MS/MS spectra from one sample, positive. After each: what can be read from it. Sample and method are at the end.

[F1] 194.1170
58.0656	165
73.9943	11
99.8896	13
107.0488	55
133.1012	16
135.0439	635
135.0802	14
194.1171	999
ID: Likely formula C11H16NO2 ([M]+, ion C11H16NO2+). It comes off at 156 s.
Fragment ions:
  194.1171 C11H16NO2+ (precursor)
  135.0439 C8H7O2+ loss of C3H9N
  107.0488 C7H7O+ loss of C4H9NO
  58.0656 C3H8N+
Ranked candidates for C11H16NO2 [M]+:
  (4-carboxyphenyl)methyl-trimethylazanium, C[N+](C)(C)Cc1ccc(C(=O)O)cc1: 54%
  (3-carboxyphenyl)methyl-trimethylazanium, C[N+](C)(C)Cc1cccc(C(=O)O)c1: 6%
  none of these: 40%

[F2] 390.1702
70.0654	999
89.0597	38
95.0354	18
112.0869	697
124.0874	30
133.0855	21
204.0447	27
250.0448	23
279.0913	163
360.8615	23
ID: Candidate ion formulas, none certain: C17H24N7O2S+ (score 0.15, explains 86%). Fragments with one fitting formula: 112.0869 C5H10N3+, 70.0654 C4H8N+. It comes off at 149 s.

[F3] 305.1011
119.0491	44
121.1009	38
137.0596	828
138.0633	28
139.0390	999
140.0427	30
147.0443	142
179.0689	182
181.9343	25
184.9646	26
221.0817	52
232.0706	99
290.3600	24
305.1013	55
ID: [M+H]+ of C16H16O6; best candidate, uncertain: Symplocosidin, COc1cc(C2Oc3cc(O)cc(O)c3CC2O)ccc1O. It comes off at 151 s.
Fragment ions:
  305.1013 C16H17O6+ (precursor)
  221.0817 C12H13O4+ loss of C4H4O2
  147.0443 C9H7O2+
  139.0390 C7H7O3+
  137.0596 C8H9O2+
  119.0491 C8H7O+
Ranked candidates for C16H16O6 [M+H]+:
  Symplocosidin, COc1cc(C2Oc3cc(O)cc(O)c3CC2O)ccc1O: 58%
  4'-O-Methylcatechin, COc1ccc(C2Oc3cc(O)cc(O)c3CC2O)cc1O: 10%
  none of these: 32%

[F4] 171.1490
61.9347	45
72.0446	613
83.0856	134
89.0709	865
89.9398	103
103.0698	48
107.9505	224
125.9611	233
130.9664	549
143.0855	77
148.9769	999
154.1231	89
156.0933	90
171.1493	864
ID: Ion formula probably C9H19N2O+. It comes off at 157 s.

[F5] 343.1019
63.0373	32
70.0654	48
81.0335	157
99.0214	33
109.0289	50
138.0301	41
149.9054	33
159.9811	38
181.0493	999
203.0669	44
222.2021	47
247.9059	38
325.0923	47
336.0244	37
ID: Tentatively COc1cc(C(=O)OCC2OC(O)C(O)C(O)C2O)cc(OC)c1O or a related isomer (C15H20O10, [M+H-H2O]+). Class: Tannins. This scan alone may not settle the call. It comes off at 151 s.
Fragment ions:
  325.0923 C15H17O8+ loss of H2O
  181.0493 C9H9O4+
  109.0289 C6H5O2+
  81.0335 C5H5O+
Ranked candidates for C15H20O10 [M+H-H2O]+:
  COc1cc(C(=O)OCC2OC(O)C(O)C(O)C2O)cc(OC)c1O: 54%
  Benzoic acid + 1O, 2MeO, O-Hex, COc1cc(C(=O)OC2OC(CO)C(O)C(O)C2O)cc(OC)c1O: 4%
  none of these: 42%

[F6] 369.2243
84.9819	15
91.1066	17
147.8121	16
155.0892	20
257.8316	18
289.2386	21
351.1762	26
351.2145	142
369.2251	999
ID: Ion formula probably C18H34NaO6+. It comes off at 156 s.
Fragment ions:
  369.2251 C18H34NaO6+ (precursor)
  351.2145 C18H32NaO5+ loss of H2O

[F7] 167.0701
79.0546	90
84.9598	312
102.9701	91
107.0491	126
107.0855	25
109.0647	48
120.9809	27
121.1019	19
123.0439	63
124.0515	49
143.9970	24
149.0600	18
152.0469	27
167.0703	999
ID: Ion formula C9H11O3+; adduct and structure open. This scan alone may not settle the call. It comes off at 148 s.

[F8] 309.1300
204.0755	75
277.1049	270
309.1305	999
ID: Ion formula probably C14H22NaO6+. It comes off at 155 s.
Fragment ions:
  309.1305 C14H22NaO6+ (precursor)
  277.1049 C13H18NaO5+ loss of CH4O
  204.0755 C10H13NaO3+•

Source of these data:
Organism: Homo sapiens
Acquired on: Q Exactive
Preparation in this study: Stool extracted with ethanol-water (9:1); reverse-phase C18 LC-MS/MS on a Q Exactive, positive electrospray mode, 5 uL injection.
Sample metadata: extract: ethanol-water (9:1); time: visit 2; method: C18 reverse phase, positive mode, Q Exactive; treatment: sleep restriction/sleep loss; material: stool
Dataset: ONR Primary - Stool
